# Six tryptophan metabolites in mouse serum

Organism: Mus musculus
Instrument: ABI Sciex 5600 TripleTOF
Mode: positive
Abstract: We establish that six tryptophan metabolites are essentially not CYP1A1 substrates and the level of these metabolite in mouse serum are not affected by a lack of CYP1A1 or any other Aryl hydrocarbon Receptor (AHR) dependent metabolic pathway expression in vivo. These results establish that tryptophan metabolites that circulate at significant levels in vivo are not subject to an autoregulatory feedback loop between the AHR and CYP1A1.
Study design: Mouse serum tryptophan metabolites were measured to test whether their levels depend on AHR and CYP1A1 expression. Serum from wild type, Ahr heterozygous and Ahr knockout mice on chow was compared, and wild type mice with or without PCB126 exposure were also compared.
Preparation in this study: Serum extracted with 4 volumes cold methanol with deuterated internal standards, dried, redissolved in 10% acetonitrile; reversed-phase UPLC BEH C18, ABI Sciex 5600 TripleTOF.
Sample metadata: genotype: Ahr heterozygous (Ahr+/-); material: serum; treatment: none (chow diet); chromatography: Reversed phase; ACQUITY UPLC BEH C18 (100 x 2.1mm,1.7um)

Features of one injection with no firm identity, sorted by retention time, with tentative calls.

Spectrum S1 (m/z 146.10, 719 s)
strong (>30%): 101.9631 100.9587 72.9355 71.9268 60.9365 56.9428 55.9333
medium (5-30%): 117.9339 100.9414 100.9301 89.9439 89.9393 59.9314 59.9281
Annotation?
Likely inorganic or metal-containing ion. (p = 0.80)

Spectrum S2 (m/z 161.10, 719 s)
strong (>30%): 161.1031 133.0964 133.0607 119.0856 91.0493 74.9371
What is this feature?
Likely inorganic or metal-containing ion. A better scan would help confirm this. (p = 0.78)

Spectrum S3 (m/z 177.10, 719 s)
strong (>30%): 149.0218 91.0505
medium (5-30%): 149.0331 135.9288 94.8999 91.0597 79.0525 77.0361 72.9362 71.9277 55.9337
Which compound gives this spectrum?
Likely inorganic or metal-containing ion. A better scan would help confirm this. (p = 0.78)

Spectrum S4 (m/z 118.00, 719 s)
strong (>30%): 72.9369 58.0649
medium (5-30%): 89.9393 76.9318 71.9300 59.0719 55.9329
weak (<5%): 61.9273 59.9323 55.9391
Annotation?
Likely inorganic or metal-containing ion. (p = 0.80)

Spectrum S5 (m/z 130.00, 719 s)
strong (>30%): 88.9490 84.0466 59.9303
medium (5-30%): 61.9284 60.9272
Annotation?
Likely inorganic or metal-containing ion. (p = 0.80)

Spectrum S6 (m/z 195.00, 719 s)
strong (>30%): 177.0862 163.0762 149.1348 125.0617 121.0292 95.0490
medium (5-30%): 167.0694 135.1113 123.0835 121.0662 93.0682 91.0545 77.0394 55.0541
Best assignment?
Unassigned.

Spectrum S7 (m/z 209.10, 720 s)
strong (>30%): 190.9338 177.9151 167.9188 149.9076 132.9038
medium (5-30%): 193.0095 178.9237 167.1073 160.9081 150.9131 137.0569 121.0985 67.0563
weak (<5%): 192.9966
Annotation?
Likely inorganic or metal-containing ion. (p = 0.80)

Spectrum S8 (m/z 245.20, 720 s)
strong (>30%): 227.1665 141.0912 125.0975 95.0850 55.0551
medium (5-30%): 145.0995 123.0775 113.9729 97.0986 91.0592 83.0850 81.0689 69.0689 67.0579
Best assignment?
Likely inorganic or metal-containing ion. A better scan would help confirm this. (p = 0.78)

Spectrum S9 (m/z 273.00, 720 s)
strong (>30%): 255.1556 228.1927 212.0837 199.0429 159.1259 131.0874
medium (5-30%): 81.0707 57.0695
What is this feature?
Likely inorganic or metal-containing ion. A better scan would help confirm this. (p = 0.78)

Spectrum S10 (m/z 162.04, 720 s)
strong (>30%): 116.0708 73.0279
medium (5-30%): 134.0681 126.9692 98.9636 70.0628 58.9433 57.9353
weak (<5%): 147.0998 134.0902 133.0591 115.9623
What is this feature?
By mass alone: 73.0279 C3H5O2+.

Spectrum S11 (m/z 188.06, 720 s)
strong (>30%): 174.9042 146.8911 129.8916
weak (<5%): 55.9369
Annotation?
Likely inorganic or metal-containing ion. A better scan would help confirm this. (p = 0.78)

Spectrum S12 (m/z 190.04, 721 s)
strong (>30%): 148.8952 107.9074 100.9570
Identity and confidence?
Likely inorganic or metal-containing ion. A better scan would help confirm this. (p = 0.78)

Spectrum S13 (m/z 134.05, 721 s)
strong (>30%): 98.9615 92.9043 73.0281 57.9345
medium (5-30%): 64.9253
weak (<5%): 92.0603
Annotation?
Likely inorganic or metal-containing ion. (p = 0.80)

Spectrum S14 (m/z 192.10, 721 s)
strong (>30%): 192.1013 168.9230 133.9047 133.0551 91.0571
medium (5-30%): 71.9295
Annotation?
Likely inorganic or metal-containing ion. A better scan would help confirm this. (p = 0.78)

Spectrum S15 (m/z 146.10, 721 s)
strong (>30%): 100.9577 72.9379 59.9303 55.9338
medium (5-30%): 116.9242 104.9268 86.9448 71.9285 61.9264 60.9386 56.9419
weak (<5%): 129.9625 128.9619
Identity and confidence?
Likely inorganic or metal-containing ion. (p = 0.80)
